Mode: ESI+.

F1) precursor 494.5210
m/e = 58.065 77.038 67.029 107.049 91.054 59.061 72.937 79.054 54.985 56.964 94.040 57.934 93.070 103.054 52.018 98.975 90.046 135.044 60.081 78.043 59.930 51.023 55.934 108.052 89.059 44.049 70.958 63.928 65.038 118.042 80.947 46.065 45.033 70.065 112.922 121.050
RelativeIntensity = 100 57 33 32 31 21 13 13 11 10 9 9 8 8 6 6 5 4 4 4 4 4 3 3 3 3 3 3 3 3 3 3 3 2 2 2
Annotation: Low-mass fragments fit 107.049 C7H7O+, 103.054 C8H7+, 94.040 C4H4N3+, 93.070 C7H9+, 91.054 C7H7+, 79.054 C6H7+, 77.038 C6H5+, 67.029 C3H3N2+, 59.061 C2H7N2+, 58.065 C3H8N+. Commonly read as 91.054 (benzyl or tropylium), though other structures fit. RT 0.4 min.

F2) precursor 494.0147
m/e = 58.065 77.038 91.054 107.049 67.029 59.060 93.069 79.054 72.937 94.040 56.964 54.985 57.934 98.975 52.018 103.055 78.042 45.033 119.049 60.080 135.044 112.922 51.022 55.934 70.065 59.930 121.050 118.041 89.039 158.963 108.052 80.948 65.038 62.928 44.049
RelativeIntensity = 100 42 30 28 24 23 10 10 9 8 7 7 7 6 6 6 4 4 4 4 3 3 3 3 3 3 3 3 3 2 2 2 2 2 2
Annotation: Low-mass fragments fit 107.049 C7H7O+, 103.055 C8H7+, 94.040 C4H4N3+, 93.069 C7H9+, 91.054 C7H7+, 79.054 C6H7+, 77.038 C6H5+, 67.029 C3H3N2+, 59.060 C2H7N2+, 58.065 C3H8N+. Commonly read as 91.054 (benzyl or tropylium), though other structures fit. RT 0.5 min.

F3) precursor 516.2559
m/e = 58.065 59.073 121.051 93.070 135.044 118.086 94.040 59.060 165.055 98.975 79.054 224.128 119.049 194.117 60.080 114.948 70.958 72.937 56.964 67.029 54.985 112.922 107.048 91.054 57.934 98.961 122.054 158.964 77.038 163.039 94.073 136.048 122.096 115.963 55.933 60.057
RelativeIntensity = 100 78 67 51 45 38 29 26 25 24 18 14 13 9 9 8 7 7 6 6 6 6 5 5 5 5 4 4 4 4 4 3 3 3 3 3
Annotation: Low-mass fragments fit 118.086 C5H12NO2+, 94.040 C4H4N3+, 93.070 C7H9+, 91.054 C7H7+, 79.054 C6H7+, 67.029 C3H3N2+, 59.060 C2H7N2+, 58.065 C3H8N+. RT 0.5 min.

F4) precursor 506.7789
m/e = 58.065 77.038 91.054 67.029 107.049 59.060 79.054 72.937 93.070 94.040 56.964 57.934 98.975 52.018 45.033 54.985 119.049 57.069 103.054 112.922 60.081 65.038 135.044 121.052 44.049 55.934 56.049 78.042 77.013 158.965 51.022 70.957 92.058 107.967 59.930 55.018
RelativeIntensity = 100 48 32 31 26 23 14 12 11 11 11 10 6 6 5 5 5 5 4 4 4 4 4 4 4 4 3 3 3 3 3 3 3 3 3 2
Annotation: Low-mass fragments fit 107.049 C7H7O+, 94.040 C4H4N3+, 93.070 C7H9+, 91.054 C7H7+, 79.054 C6H7+, 77.038 C6H5+, 59.060 C2H7N2+, 58.065 C3H8N+. Commonly read as 91.054 (benzyl or tropylium), though other structures fit. RT 0.5 min.

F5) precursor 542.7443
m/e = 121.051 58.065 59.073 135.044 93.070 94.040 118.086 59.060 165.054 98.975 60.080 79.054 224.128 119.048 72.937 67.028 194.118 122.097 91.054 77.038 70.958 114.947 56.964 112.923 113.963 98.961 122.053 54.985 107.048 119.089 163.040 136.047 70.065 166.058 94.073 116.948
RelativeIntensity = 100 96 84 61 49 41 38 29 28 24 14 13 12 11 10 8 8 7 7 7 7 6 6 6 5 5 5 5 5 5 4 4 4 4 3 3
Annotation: Low-mass fragments fit 118.086 C5H12NO2+, 94.040 C4H4N3+, 93.070 C7H9+, 91.054 C7H7+, 79.054 C6H7+, 59.060 C2H7N2+, 58.065 C3H8N+. RT 0.5 min.

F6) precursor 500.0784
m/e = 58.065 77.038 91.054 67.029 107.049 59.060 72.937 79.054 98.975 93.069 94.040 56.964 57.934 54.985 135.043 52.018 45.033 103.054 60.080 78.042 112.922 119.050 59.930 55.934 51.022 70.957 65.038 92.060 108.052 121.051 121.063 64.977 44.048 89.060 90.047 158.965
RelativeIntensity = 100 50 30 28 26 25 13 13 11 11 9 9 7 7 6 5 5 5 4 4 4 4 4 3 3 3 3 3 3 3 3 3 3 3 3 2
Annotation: Low-mass fragments fit 107.049 C7H7O+, 94.040 C4H4N3+, 91.054 C7H7+, 79.054 C6H7+, 77.038 C6H5+, 67.029 C3H3N2+, 59.060 C2H7N2+, 58.065 C3H8N+. Commonly read as 91.054 (benzyl or tropylium), though other structures fit. Ranked ion formulas (unconfirmed): C19H22N3O9S2+ (71% of fragment height). RT 0.5 min.

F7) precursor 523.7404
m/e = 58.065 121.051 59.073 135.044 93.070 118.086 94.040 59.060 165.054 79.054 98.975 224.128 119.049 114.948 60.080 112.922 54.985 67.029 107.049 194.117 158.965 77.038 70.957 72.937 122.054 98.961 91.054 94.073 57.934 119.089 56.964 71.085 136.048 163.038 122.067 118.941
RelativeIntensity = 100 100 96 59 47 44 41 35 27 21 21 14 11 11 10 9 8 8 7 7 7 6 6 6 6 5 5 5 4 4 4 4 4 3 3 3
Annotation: Low-mass fragments fit 118.086 C5H12NO2+, 107.049 C7H7O+, 94.040 C4H4N3+, 93.070 C7H9+, 91.054 C7H7+, 79.054 C6H7+, 77.038 C6H5+, 67.029 C3H3N2+, 59.060 C2H7N2+, 58.065 C3H8N+. RT 0.5 min.

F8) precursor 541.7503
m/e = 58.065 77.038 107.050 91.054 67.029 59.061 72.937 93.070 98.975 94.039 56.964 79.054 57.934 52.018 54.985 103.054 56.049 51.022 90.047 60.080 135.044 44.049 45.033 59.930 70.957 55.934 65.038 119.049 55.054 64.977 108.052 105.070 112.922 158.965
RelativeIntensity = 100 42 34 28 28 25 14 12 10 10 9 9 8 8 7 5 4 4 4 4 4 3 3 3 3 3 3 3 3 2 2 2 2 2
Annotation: Low-mass fragments fit 107.050 C7H7O+, 93.070 C7H9+, 91.054 C7H7+, 79.054 C6H7+, 77.038 C6H5+, 67.029 C3H3N2+, 59.061 C2H7N2+, 58.065 C3H8N+. Commonly read as 91.054 (benzyl or tropylium), though other structures fit. RT 0.5 min.

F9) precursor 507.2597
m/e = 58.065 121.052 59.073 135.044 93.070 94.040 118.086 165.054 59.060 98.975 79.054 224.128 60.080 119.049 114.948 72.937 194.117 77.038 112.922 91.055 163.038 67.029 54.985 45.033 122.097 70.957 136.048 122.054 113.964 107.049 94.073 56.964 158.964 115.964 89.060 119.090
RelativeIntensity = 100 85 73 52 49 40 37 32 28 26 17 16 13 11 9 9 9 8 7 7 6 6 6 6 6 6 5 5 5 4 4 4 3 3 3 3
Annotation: Low-mass fragments fit 122.097 C8H12N+, 118.086 C5H12NO2+, 94.040 C4H4N3+, 93.070 C7H9+, 91.055 C7H7+, 79.054 C6H7+, 59.060 C2H7N2+, 58.065 C3H8N+, 45.033 C2H5O+. RT 0.5 min.

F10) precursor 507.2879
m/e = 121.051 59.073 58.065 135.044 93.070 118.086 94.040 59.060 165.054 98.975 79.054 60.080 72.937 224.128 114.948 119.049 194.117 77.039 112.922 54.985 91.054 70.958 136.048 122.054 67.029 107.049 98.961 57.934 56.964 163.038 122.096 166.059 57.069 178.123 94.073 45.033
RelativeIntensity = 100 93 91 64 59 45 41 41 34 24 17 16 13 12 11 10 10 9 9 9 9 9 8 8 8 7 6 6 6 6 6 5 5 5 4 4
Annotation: Low-mass fragments fit 122.096 C8H12N+, 119.049 C8H7O+, 118.086 C5H12NO2+, 107.049 C7H7O+, 94.040 C4H4N3+, 93.070 C7H9+, 91.054 C7H7+, 79.054 C6H7+, 77.039 C6H5+, 59.060 C2H7N2+, 58.065 C3H8N+. RT 0.5 min.

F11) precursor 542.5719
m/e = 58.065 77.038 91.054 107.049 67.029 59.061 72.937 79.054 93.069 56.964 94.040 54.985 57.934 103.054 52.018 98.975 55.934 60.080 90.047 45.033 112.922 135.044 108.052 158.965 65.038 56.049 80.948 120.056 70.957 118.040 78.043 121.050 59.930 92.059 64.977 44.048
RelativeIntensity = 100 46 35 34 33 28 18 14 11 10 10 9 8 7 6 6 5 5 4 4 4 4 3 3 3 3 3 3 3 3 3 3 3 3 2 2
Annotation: Low-mass fragments fit 107.049 C7H7O+, 103.054 C8H7+, 94.040 C4H4N3+, 91.054 C7H7+, 79.054 C6H7+, 77.038 C6H5+, 59.061 C2H7N2+, 58.065 C3H8N+, 52.018 C3H2N+. Commonly read as 91.054 (benzyl or tropylium), though other structures fit. RT 0.5 min.

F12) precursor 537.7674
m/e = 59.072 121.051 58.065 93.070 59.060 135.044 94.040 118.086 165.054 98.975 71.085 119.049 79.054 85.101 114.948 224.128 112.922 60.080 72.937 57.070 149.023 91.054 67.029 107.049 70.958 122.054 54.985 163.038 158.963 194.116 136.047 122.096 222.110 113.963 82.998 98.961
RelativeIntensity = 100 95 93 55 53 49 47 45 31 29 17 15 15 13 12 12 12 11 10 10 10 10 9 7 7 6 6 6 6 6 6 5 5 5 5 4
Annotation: Low-mass fragments fit 119.049 C8H7O+, 118.086 C5H12NO2+, 107.049 C7H7O+, 94.040 C4H4N3+, 93.070 C7H9+, 91.054 C7H7+, 79.054 C6H7+, 71.085 C5H11+, 67.029 C3H3N2+, 59.060 C2H7N2+, 58.065 C3H8N+, 57.070 C4H9+. RT 0.5 min.

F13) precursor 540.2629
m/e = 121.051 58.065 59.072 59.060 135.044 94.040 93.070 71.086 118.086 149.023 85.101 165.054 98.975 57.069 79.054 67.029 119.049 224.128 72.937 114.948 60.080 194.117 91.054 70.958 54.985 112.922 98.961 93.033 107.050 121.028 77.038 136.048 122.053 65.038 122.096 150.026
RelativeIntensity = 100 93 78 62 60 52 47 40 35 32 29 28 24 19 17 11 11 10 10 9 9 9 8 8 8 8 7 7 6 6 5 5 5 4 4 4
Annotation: Low-mass fragments fit 118.086 C5H12NO2+, 107.050 C7H7O+, 94.040 C4H4N3+, 93.070 C7H9+, 91.054 C7H7+, 85.101 C6H13+, 79.054 C6H7+, 71.086 C5H11+, 67.029 C3H3N2+, 59.060 C2H7N2+, 58.065 C3H8N+. RT 0.6 min.

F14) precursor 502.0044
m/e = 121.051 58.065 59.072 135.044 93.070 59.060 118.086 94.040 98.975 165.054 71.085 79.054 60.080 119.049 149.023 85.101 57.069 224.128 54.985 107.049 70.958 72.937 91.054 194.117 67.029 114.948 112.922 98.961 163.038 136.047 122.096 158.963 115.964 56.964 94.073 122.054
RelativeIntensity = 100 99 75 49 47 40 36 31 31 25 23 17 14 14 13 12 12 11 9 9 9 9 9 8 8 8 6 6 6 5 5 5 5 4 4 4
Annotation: Low-mass fragments fit 122.096 C8H12N+, 93.070 C7H9+, 91.054 C7H7+, 85.101 C6H13+, 71.085 C5H11+, 67.029 C3H3N2+, 59.060 C2H7N2+, 58.065 C3H8N+. RT 0.6 min.

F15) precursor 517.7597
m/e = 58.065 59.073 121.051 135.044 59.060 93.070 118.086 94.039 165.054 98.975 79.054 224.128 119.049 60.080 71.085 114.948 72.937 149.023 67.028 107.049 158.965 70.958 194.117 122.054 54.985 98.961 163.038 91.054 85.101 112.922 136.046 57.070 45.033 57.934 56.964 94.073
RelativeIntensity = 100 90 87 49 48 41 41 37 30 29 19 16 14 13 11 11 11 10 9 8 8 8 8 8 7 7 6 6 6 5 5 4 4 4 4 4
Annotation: Low-mass fragments fit 149.023 C8H5O3+, 119.049 C8H7O+, 118.086 C5H12NO2+, 107.049 C7H7O+, 93.070 C7H9+, 91.054 C7H7+, 79.054 C6H7+, 71.085 C5H11+, 59.060 C2H7N2+, 58.065 C3H8N+. RT 0.6 min.

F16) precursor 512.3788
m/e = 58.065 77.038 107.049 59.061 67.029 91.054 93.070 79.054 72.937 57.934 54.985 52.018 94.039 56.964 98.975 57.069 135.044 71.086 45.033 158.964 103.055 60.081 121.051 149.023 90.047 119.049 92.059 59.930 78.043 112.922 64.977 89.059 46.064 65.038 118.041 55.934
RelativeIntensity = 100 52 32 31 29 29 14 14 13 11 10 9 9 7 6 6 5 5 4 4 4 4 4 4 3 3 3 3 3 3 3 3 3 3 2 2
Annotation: Low-mass fragments fit 107.049 C7H7O+, 93.070 C7H9+, 91.054 C7H7+, 79.054 C6H7+, 77.038 C6H5+, 59.061 C2H7N2+, 58.065 C3H8N+. Commonly read as 91.054 (benzyl or tropylium), though other structures fit. RT 0.6 min.

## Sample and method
Study organism: Water
Sample: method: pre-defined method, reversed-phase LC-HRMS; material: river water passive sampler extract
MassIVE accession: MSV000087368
